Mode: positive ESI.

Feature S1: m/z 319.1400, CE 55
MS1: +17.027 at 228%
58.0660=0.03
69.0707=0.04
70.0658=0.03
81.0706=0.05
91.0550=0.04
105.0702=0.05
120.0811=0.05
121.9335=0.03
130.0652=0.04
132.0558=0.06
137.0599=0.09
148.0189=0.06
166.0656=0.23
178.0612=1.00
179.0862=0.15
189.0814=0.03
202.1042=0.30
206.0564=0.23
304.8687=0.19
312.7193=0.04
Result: Fragments with one fitting formula: 132.0558 C7H6N3+, 105.0702 C8H9+. tR 365 s.

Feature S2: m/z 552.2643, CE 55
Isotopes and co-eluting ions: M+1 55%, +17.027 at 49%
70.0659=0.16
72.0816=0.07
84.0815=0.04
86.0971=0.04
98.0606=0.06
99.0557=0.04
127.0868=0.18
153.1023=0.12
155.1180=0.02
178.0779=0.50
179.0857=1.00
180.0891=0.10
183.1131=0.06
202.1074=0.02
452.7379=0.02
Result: Fragments with one fitting formula: 127.0868 C6H11N2O+, 98.0606 C5H8NO+, 72.0816 C4H10N+, 70.0659 C4H8N+. Commonly read as 70.0659 (proline immonium), though other structures fit. tR 366 s.

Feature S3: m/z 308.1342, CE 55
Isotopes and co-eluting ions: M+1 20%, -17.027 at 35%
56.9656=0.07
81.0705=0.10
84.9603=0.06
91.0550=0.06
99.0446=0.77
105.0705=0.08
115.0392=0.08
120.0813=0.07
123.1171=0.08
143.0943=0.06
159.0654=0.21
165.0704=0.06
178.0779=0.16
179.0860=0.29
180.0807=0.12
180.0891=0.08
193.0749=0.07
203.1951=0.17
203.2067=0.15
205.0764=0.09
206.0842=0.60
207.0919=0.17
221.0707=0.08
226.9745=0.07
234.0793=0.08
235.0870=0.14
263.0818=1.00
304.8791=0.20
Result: Fragments with one fitting formula: 115.0392 C5H7O3+, 105.0705 C8H9+, 99.0446 C5H7O2+, 91.0550 C7H7+, 81.0705 C6H9+. tR 368 s.

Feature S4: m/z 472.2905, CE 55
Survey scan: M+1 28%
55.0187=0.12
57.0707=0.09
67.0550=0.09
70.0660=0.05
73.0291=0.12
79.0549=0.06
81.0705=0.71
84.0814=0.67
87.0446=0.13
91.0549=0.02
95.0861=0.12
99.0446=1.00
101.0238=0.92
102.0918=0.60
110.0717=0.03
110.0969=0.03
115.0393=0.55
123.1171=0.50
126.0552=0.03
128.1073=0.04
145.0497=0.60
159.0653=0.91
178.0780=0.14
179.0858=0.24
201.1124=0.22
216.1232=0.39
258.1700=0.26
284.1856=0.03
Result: Tentative composition C24H42NO8+. tR 363 s.
Peaks:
  m/z 55.0187 C3H3O+
  m/z 57.0707 C4H9+
  m/z 67.0550 C5H7+
  m/z 70.0660 C4H8N+
  m/z 73.0291 C3H5O2+
  m/z 79.0549 C6H7+
  m/z 81.0705 C6H9+
  m/z 84.0814 C5H10N+
  m/z 87.0446 C4H7O2+
  m/z 95.0861 C7H11+
  m/z 99.0446 C5H7O2+
  m/z 101.0238 C4H5O3+
  m/z 102.0918 C5H12NO+
  m/z 115.0393 C5H7O3+
  m/z 123.1171 C9H15+
  m/z 145.0497 C6H9O4+
  m/z 159.0653 C7H11O4+
  m/z 178.0780 C14H10+•
  m/z 179.0858 C14H11+
  m/z 201.1124 C10H17O4+
  m/z 216.1232 C10H18NO4+

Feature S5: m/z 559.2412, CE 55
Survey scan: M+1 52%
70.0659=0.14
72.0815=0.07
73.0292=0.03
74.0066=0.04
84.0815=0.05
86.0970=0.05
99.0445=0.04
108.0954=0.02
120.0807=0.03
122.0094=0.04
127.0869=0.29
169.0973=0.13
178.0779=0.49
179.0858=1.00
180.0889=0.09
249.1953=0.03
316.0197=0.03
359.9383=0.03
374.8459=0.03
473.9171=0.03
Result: Fragments with one fitting formula: 127.0869 C6H11N2O+, 84.0815 C5H10N+, 72.0815 C4H10N+, 70.0659 C4H8N+. Ranked ion formulas (unconfirmed): C25H32FN8O6+ (score 0.50, explains 85%); C26H33F2N8O2S+ (score 0.50, explains 85%). tR 372 s.

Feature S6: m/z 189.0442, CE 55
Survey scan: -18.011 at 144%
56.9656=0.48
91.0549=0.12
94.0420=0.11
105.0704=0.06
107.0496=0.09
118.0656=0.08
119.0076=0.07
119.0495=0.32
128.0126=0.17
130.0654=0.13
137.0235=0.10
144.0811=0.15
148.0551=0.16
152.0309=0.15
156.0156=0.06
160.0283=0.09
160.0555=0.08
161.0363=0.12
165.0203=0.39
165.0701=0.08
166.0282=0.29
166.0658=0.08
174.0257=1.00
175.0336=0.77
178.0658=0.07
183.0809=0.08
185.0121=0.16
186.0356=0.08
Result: Fragments with one fitting formula: 107.0496 C7H7O+. tR 358 s.

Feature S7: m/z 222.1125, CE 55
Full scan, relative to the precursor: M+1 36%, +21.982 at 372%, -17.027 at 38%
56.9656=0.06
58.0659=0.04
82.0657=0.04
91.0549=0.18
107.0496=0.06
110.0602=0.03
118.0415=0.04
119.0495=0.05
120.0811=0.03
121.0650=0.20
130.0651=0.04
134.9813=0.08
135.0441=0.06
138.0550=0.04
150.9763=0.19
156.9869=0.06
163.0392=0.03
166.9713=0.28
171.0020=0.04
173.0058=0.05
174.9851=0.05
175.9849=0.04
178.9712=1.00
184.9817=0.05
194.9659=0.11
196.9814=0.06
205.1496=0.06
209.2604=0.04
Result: Fragments with one fitting formula: 121.0650 C8H9O+, 107.0496 C7H7O+, 91.0549 C7H7+. Commonly read as 91.0549 (benzyl or tropylium), though other structures fit. tR 362 s.

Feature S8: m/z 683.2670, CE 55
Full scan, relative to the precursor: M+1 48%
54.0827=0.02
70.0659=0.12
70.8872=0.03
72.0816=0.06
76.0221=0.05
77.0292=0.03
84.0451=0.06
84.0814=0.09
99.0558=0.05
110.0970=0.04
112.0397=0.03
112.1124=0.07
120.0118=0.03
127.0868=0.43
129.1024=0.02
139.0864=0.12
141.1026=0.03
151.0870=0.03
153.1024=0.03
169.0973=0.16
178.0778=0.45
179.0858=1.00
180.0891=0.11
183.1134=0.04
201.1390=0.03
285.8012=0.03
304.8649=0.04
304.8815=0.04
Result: Ranked ion formulas (unconfirmed): C32H38F2N8O5P+ (score 0.50, explains 88%); C29H39F3N8O6P+ (score 0.49, explains 88%). The first would be C32H37F2N8O5P as [M+H]+. Under C32H38F2N8O5P+: fragment formulas: 178.0778 C9H9FN3+, 127.0868 C6H11N2O+, 112.1124 C7H14N+, 110.0970 C7H12N+, 99.0558 C4H7N2O+, 84.0814 C5H10N+, 84.0451 C4H6NO+, 72.0816 C4H10N+, 70.0659 C4H8N+. tR 368 s.

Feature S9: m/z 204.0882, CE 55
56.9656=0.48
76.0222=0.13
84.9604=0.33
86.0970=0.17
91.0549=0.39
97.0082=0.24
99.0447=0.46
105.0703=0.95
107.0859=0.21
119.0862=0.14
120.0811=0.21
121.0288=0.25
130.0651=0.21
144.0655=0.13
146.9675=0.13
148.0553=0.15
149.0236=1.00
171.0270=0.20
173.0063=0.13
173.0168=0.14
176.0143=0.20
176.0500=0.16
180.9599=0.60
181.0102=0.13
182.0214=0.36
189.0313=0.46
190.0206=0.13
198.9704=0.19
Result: Fragments with one fitting formula: 99.0447 C5H7O2+, 86.0970 C5H12N+. Commonly read as 86.0970 (leucine or isoleucine immonium), though other structures fit. tR 360 s.

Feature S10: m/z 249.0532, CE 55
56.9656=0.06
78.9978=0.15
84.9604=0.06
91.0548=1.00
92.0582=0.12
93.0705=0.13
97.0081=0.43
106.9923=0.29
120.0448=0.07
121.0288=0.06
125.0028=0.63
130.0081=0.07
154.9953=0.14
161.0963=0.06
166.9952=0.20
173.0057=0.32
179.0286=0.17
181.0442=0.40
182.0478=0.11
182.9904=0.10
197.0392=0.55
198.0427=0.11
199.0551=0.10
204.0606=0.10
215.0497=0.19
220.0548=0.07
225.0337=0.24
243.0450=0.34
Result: Fragments with one fitting formula: 93.0705 C7H9+, 91.0548 C7H7+. Commonly read as 91.0548 (benzyl or tropylium), though other structures fit. tR 363 s.

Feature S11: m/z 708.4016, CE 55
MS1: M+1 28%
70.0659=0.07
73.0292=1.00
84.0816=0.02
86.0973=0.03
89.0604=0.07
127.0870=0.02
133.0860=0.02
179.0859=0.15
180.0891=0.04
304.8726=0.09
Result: Fragments with one fitting formula: 89.0604 C4H9O2+, 73.0292 C3H5O2+. tR 360 s.

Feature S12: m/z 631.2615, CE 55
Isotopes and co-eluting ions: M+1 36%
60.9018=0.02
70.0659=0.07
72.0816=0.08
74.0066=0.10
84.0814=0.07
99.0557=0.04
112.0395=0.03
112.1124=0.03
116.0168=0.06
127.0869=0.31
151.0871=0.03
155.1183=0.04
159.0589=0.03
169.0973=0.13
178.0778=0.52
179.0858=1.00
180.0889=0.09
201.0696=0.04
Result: Fragments with one fitting formula: 127.0869 C6H11N2O+, 84.0814 C5H10N+, 72.0816 C4H10N+, 70.0659 C4H8N+. Ranked ion formulas (unconfirmed): C32H36FN8O3S+ (score 0.16, explains 92%). tR 358 s.

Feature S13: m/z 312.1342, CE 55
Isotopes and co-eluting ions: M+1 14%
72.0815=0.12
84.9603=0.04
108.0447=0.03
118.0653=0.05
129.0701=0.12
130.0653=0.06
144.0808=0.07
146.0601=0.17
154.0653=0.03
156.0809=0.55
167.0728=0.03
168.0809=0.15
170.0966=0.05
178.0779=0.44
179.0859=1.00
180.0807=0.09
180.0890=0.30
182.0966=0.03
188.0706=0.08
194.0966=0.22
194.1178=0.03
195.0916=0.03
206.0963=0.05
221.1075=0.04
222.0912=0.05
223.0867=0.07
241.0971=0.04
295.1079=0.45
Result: Tentative composition C17H18N3O3+. tR 359 s.
Peaks:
  m/z 72.0815 C4H10N+
  m/z 118.0653 C8H8N+
  m/z 129.0701 C10H9+
  m/z 130.0653 C9H8N+
  m/z 144.0808 C10H10N+
  m/z 146.0601 C9H8NO+
  m/z 156.0809 C11H10N+
  m/z 168.0809 C12H10N+
  m/z 170.0966 C12H12N+
  m/z 178.0779 C14H10+•
  m/z 179.0859 C14H11+
  m/z 188.0706 C11H10NO2+
  m/z 194.0966 C14H12N+
  m/z 221.1075 C15H13N2+ (loss of C2H5NO3)
  m/z 223.0867 C14H11N2O+ (loss of C3H7NO2)

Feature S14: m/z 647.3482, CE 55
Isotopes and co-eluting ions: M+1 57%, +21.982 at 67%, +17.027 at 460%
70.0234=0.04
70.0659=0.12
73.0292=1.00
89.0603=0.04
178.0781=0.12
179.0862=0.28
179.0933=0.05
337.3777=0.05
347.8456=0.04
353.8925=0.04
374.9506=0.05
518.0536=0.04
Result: Fragments with one fitting formula: 73.0292 C3H5O2+, 70.0659 C4H8N+. Ranked ion formulas (unconfirmed): C41H47N2O5+ (score 0.40, explains 62%). tR 356 s.

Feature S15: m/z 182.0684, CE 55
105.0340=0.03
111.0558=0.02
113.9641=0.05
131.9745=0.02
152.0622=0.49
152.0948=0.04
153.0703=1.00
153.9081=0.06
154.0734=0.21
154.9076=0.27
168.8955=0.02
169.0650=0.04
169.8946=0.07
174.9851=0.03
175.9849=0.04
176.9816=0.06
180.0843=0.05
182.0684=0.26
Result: Tentative composition C13H9O+. The selected precursor is its M+1 isotope peak. tR 372 s.

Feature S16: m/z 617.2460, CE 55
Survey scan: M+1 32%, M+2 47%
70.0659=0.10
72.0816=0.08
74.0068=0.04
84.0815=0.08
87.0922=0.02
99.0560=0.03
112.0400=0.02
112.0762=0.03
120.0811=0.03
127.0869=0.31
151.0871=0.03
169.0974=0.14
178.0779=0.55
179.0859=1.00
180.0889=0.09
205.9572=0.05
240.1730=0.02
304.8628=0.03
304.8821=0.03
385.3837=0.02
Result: Fragments with one fitting formula: 127.0869 C6H11N2O+, 84.0815 C5H10N+, 70.0659 C4H8N+. tR 371 s.

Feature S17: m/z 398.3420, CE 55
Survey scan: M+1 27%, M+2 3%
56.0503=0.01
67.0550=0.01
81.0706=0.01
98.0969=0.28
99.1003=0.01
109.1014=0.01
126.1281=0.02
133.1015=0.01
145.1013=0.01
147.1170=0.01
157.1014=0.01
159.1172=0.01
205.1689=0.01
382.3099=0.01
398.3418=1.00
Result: [M+H]+ of C27H43NO; a weak lead is Solanidine, CC1CCC2C(C)C3C(CC4C5CC=C6CC(O)CCC6(C)C5CCC43C)N2C1 or something close to it. Class: Steroids and steroid derivatives. tR 370 s.
Chance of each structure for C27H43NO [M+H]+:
  Solanidine, CC1CCC2C(C)C3C(CC4C5CC=C6CC(O)CCC6(C)C5CCC43C)N2C1: 0.49
  CC1CCC2C(C)C3(C)C4CCC5C(CC=C6CC(O)CCC65C)C4CC3N2C1: 0.07
  CC1CCC2C(C)C3CCC4C5CC=C6CC(O)CCC6(C)C5CCC34CN2C1: 0.06
  Veralinine, CC1CCC(C(C)C2(C)CCC3C2=CCC2C3CC=C3CC(O)CCC32C)NC1: 0.05
  CC1CCC2C(C)C3CCC4C(CC5C4CC=C4CC(O)CCC45C)C3CN2C1: 0.04
  other: 0.29
Peaks:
  m/z 81.0706 C6H9+
  m/z 98.0969 C6H12N+
  m/z 126.1281 C8H16N+
  m/z 398.3418 C27H44NO+ precursor

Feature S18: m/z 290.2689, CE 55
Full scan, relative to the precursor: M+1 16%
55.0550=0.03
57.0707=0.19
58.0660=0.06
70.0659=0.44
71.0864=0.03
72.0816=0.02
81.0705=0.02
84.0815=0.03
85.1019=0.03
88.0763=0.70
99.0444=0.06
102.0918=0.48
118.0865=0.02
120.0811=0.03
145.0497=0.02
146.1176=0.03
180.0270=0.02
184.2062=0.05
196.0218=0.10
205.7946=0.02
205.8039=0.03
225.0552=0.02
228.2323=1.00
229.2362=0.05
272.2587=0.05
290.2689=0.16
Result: [M+H]+ of C16H35NO3; a weak lead is 2-[decyl-[2-(2-hydroxyethoxy)ethyl]amino]ethanol, CCCCCCCCCCN(CCO)CCOCCO or something close to it. Class: Organonitrogen compounds. tR 364 s.
Chance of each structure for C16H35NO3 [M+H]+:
  2-[decyl-[2-(2-hydroxyethoxy)ethyl]amino]ethanol, CCCCCCCCCCN(CCO)CCOCCO: 0.67
  other: 0.33
Peaks:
  m/z 57.0707 C4H9+
  m/z 58.0660 C3H8N+
  m/z 70.0659 C4H8N+
  m/z 88.0763 C4H10NO+
  m/z 99.0444 C5H7O2+
  m/z 102.0918 C5H12NO+
  m/z 184.2062 C12H26N+
  m/z 228.2323 C14H30NO+ (loss of C2H6O2)
  m/z 272.2587 C16H34NO2+ (loss of H2O)
  m/z 290.2689 C16H36NO3+ precursor

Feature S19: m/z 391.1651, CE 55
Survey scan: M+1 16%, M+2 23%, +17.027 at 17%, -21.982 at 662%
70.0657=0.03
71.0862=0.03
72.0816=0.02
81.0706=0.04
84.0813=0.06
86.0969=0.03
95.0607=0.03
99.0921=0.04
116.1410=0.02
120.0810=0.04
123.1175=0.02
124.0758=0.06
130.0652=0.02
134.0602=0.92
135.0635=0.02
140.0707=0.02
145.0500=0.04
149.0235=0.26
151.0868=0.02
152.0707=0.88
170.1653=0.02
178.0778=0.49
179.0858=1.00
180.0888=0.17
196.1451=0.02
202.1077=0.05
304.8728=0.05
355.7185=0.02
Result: Tentative composition C23H23N2O4+. tR 362 s.
Chance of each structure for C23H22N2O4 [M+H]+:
  Cc1ncc(CO)c(CNC(=O)OCC2c3ccccc3-c3ccccc32)c1O (in silico): 0.13
  other: 0.87
Peaks:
  m/z 81.0706 C6H9+
  m/z 84.0813 C5H10N+
  m/z 99.0921 C5H11N2+
  m/z 124.0758 C7H10NO+
  m/z 134.0602 C8H8NO+
  m/z 149.0235 C8H5O3+
  m/z 152.0707 C8H10NO2+
  m/z 178.0778 C14H10+•
  m/z 179.0858 C14H11+
  m/z 202.1077 C9H16NO4+

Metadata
Source: Bacteroides fragilis
Acquired on: Thermo Q-Exactive HF
Preparation in this study: Microbial cells quenched; polyamines Fmoc-derivatized and run on C18 LC-HRMS (positive); polar extracts (MTBE/water) run on ZIC-pHILIC, Q-Exactive HF, 24 h 13C-inulin incubation.
Treatment: 13C-labelled inulin tracer
Time: 24 h
Method: Fmoc-derivatization-LC-HRMS
Strain: ATCC 25285
Material: microbial cells
Data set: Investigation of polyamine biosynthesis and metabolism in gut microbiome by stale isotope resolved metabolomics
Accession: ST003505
